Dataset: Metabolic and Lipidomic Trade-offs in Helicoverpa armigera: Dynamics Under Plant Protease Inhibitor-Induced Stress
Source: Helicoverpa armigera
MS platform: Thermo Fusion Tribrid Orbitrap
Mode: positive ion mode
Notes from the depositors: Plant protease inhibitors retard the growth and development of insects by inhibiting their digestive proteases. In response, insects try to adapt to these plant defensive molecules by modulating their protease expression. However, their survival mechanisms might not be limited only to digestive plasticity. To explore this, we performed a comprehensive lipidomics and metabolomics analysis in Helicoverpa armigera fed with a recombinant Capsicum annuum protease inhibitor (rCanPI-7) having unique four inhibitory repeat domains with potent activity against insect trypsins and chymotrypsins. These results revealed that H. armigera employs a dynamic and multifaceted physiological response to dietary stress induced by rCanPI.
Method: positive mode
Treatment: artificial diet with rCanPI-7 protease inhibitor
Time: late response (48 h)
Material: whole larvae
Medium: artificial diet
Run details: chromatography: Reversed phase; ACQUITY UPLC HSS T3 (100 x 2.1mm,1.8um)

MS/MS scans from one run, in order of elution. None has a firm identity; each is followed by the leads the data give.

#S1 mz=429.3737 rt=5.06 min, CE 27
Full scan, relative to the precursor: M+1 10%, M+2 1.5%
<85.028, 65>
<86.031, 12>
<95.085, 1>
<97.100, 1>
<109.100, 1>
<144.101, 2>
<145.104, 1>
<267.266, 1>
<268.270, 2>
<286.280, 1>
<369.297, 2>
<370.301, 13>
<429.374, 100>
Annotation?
Mass differences fit C3H9N to 370.301. Ranked ion formulas (unconfirmed): C29H49O2+, score 0.28.

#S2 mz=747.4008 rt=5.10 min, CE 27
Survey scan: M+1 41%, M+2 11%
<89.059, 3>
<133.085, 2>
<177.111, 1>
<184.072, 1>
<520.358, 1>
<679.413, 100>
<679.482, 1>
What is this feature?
Ranked ion formulas (unconfirmed): C33H63O18+, score 0.27.

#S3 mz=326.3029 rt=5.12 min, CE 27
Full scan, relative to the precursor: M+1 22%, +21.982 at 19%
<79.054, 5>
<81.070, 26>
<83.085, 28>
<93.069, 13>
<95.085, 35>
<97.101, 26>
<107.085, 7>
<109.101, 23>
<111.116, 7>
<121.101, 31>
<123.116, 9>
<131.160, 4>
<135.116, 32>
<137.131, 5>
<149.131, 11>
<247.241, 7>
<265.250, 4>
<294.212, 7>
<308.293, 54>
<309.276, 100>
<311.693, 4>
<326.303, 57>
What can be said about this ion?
A weak lead: NAE 18:1, C20H39NO2, [M+H]+. Confidence 0.53.
Assigned peaks: 326.303 = C20H40NO2+ (precursor); 309.276 = C20H37O2+ (NH3 lost); 308.293 = C20H38NO+ (H2O lost); 265.250 = C18H33O+ (C2H7NO lost); 247.241 = C18H31+ (C2H9NO2 lost); 149.131 = C11H17+; 137.131 = C10H17+; 135.116 = C10H15+; 123.116 = C9H15+; 121.101 = C9H13+; 111.116 = C8H15+; 109.101 = C8H13+; 107.085 = C8H11+; 97.101 = C7H13+; 95.085 = C7H11+; 93.069 = C7H9+; 83.085 = C6H11+; 81.070 = C6H9+; 79.054 = C6H7+

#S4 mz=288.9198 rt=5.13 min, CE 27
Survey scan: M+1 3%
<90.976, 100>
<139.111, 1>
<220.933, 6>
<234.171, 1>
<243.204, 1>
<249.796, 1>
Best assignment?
Likely inorganic or metal-containing ion. Confidence 0.65.

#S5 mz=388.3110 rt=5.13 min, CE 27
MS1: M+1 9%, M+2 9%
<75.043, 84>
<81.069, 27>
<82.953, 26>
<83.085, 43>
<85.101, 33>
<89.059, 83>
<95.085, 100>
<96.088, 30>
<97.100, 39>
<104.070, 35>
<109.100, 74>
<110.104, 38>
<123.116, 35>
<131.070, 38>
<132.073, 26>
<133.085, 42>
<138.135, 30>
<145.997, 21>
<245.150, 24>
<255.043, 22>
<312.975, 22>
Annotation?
Ion formula C22H43O5+; adduct and structure open. The selected precursor is its M+1 isotope peak. Confidence 0.91.

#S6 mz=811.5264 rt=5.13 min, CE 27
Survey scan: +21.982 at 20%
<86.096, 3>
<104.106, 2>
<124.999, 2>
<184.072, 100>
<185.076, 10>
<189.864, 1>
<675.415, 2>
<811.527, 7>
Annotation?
Tentatively CCCCCC(=O)C=CC=CCCCCCCCC(=O)OCC(COP(=O)(O)OCC[N+](C)(C)C)OC(=O)CCCCCCCCc1oc(CCC)c(C)c1C or a related isomer (C44H76NO10P, [M+H]+). Likely class: Glycerophospholipids. The selected precursor is its M+1 isotope peak. Confidence 0.50.

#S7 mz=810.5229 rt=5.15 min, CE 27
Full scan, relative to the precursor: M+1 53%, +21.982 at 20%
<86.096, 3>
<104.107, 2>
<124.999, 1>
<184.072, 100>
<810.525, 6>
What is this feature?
C44H77NO10P+; most likely C44H76NO10P as [M+H]+. No structure assigned. Likely class: Glycerophospholipids. Confidence 0.89.
Assigned peaks: 810.525 = C44H77NO10P+ (precursor); 184.072 = C5H15NO4P+
Structure candidates, most likely first: CCCCCCCCCCCCCCCC(=O)OCC(COP(=O)([O-])OCC[N+](C)(C)C)OC(=O)CCCC=CCC1C=CC(=O)C1=CC1OC1CCCCC as [M+H]+ 0.04; CCCCCC=CC=CC(=O)CCCCCCCC(=O)OC(COC(=O)CCCCCCCCc1oc(CCC)c(C)c1C)COP(=O)(O)OCC[N+](C)(C)C as [M+H]+ 0.03; CCC=CCC(O)C=CC=CCCCCCCCC(=O)OC(COC(=O)CCCCCCCCc1oc(CCC)c(C)c1C)COP(=O)(O)OCC[N+](C)(C)C as [M+H]+ 0.03; CCC=CCC(O)C=CC=CCCCCCCCC(=O)OCC(COP(=O)(O)OCC[N+](C)(C)C)OC(=O)CCCCCCCCc1oc(CCC)c(C)c1C as [M+H]+ 0.03; not listed 0.87

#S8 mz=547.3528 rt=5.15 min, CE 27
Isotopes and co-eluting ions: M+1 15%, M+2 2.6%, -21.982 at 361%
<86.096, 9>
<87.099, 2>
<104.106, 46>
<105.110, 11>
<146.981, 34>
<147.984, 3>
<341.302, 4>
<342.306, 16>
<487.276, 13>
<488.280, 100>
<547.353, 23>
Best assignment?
Tentative composition C26H54NNaO7P+. The selected precursor is its M+1 isotope peak.

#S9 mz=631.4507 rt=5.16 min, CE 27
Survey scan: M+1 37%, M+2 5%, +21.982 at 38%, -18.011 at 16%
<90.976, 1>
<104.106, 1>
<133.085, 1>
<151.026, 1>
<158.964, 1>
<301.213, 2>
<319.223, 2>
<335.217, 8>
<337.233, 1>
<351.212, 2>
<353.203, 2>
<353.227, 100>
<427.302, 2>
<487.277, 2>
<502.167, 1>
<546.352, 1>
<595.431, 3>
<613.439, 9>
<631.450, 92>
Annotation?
C36H64NaO7+; most likely C36H64O7 as [M+Na]+. No structure assigned. Confidence 0.76.
Assigned peaks: 631.450 = C36H64NaO7+ (precursor); 613.439 = C36H62NaO6+ (H2O lost)

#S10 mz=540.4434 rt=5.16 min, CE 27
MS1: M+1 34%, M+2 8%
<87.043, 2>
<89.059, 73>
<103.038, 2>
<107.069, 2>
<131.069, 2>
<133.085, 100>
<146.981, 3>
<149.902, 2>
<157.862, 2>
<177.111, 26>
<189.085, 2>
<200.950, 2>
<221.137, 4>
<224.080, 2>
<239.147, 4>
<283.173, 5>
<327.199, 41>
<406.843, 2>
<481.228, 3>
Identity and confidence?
Tentatively CCCCCCCCCCCCCCOCCOCCOCCOCCOCCOCCOCCO or a related isomer (C28H58O8, [M+NH4]+). Likely class: Organooxygen compounds. Confidence 0.60.
Assigned peaks: 327.199 = C14H31O8+; 283.173 = C12H27O7+; 239.147 = C10H23O6+
Structure candidates for C28H58O8 [M+NH4]+, most likely first: CCCCCCCCCCCCCCOCCOCCOCCOCCOCCOCCOCCO 0.60; not listed 0.40

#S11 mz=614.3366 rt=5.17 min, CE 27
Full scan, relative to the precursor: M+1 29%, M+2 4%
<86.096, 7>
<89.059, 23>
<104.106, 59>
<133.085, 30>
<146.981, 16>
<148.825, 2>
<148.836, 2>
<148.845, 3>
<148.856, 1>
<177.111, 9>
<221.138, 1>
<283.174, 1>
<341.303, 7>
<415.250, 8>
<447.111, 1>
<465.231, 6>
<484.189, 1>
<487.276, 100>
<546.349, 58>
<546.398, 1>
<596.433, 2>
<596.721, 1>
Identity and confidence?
By mass alone: 104.106 C5H14NO+, 89.059 C4H9O2+, 86.096 C5H12N+. Ranked ion formulas (unconfirmed): C27H52NO14+, score 0.33.

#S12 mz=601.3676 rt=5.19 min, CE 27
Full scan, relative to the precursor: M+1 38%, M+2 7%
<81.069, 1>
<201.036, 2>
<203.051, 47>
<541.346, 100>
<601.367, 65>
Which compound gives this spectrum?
C33H54NaO8+; most likely C33H54O8 as [M+Na]+. No structure assigned. Confidence 0.80.
Assigned peaks: 601.367 = C33H54NaO8+ (precursor); 541.346 = C31H50NaO6+ (C2H4O2 lost); 203.051 = C6H12NaO6+

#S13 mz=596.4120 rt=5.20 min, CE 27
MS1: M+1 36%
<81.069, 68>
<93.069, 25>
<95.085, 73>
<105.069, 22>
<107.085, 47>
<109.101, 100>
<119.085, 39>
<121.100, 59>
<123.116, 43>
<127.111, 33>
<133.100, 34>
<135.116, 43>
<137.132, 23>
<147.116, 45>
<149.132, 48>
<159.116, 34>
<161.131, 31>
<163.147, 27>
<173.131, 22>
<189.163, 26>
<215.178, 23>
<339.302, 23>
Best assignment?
Tentative composition C33H58NO8+. Confidence 0.67.
Assigned peaks: 339.302 = C25H39+; 215.178 = C16H23+; 189.163 = C14H21+; 173.131 = C13H17+; 163.147 = C12H19+; 161.131 = C12H17+; 159.116 = C12H15+; 149.132 = C11H17+; 147.116 = C11H15+; 137.132 = C10H17+; 135.116 = C10H15+; 133.100 = C10H13+; 127.111 = C8H15O+; 123.116 = C9H15+; 121.100 = C9H13+; 119.085 = C9H11+; 109.101 = C8H13+; 107.085 = C8H11+; 105.069 = C8H9+; 95.085 = C7H11+; 93.069 = C7H9+; 81.069 = C6H9+

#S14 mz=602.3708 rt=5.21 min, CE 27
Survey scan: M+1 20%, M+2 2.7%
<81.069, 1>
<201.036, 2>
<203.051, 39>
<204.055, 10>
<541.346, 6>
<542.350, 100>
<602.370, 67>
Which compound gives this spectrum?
C33H54NaO8+; most likely C33H54O8 as [M+Na]+. No structure assigned. The selected precursor is its M+1 isotope peak. Confidence 0.73.

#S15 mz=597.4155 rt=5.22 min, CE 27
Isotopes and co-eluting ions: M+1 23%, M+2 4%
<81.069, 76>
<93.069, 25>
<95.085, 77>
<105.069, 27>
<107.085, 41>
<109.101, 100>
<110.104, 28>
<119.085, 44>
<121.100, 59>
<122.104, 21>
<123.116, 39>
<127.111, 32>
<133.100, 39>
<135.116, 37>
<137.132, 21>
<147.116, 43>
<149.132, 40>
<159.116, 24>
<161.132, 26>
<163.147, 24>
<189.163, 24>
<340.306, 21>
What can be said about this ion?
By mass alone: 137.132 C10H17+, 109.101 C8H13+, 107.085 C8H11+, 95.085 C7H11+, 93.069 C7H9+, 81.069 C6H9+. Ranked ion formulas (unconfirmed): C37H57O6+, score 0.29.
